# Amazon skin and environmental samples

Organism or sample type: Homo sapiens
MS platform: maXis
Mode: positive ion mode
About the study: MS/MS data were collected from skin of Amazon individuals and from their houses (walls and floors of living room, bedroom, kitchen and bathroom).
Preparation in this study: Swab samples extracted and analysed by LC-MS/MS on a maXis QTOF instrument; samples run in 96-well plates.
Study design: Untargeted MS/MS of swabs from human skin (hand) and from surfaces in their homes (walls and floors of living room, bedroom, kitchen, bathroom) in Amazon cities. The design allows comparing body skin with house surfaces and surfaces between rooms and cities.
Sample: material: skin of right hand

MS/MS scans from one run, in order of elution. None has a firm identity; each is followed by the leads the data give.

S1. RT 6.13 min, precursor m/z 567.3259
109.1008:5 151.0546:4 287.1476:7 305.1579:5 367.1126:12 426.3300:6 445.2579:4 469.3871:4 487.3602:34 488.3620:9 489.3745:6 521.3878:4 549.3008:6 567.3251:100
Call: Losses from the precursor: HPO3 to 487.3602. Small ions: 109.1008 C8H13+. Formula: undetermined. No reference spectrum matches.

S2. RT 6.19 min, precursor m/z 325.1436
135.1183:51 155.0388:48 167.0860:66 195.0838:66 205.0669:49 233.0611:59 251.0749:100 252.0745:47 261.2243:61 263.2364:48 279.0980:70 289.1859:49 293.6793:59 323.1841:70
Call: Ion formula probably C20H21O4+. Much of the strong signal is not assigned to this ion.

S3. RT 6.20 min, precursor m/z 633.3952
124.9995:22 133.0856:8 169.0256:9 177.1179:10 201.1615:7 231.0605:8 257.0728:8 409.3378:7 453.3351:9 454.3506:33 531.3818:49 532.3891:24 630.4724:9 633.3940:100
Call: Formula: undetermined. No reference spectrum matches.

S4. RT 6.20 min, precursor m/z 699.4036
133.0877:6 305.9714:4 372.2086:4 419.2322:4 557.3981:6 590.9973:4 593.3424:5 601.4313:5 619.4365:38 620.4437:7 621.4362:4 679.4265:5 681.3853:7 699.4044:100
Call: Losses from the precursor: HPO3 to 619.4365. Formula: undetermined. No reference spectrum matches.

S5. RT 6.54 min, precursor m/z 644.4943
89.0602:8[C4H9O2+] 98.9847:36 113.1323:7[C8H17+] 133.0863:16[C6H13O3+] 169.1942:2[C12H25+] 177.1117:14[C8H17O4+] 211.1096:5 221.1381:2[C10H21O5+] 323.2357:6[C23H31O+] 459.2831:3[C20H43O11+] 583.4429:8[C30H63O10+ loss of C2H7NO] 627.4680:15[C32H67O11+ loss of NH3] 628.4691:5 644.4947:100[C32H70NO11+ precursor]
Call: Ion formula C32H70NO11+; adduct and structure open. Class: Organooxygen compounds. Estimated probability 0.98.

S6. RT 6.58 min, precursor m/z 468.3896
89.0606:7 113.1338:3 133.0862:19 177.1111:11 221.1397:3 239.1485:4 257.2461:3 283.1767:13[C12H27O7+] 301.2723:3 407.3379:4[C22H47O6+ loss of C2H7NO] 451.3637:100[C24H51O7+ loss of NH3] 452.3674:27 453.3686:3 468.3897:54[C24H54NO7+ precursor]
Call: [M+NH4]+ of C24H50O7; a weak lead is Hexaethylene glycol monododecyl ether, CCCCCCCCCCCCOCCOCCOCCOCCOCCOCCO or something close to it. Class: Organooxygen compounds. Estimated probability 0.69.
Possible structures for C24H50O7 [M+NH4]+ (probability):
Hexaethylene glycol monododecyl ether, CCCCCCCCCCCCOCCOCCOCCOCCOCCOCCO, p=0.69
something else, p=0.31

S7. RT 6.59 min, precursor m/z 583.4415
85.1030:9 89.0606:26[C4H9O2+] 99.1176:11[C7H15+] 133.0869:59[C6H13O3+] 134.0899:10 169.1957:11[C12H25+] 177.1123:41[C8H17O4+] 221.1391:11[C10H21O5+] 222.1449:10 258.2518:10 265.1667:9 301.2746:17[C18H37O3+] 415.2530:28[C18H39O10+] 583.4414:100[C30H63O10+ precursor]
Call: [M+H]+ of C30H62O10; a weak lead is Polidocanol, CCCCCCCCCCCCOCCOCCOCCOCCOCCOCCOCCOCCOCCO or something close to it. Class: Organooxygen compounds. Estimated probability 0.56.
Possible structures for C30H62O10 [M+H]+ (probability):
Polidocanol, CCCCCCCCCCCCOCCOCCOCCOCCOCCOCCOCCOCCOCCO, p=0.56
something else, p=0.44

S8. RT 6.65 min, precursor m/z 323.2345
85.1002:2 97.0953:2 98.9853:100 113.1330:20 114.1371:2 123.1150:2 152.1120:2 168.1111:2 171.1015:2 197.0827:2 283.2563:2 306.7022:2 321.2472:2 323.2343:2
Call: Small ions: 113.1330 C8H17+. Ranked ion formulas (unconfirmed): C16H36O4P+ (score 0.20, explains 48%). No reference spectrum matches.
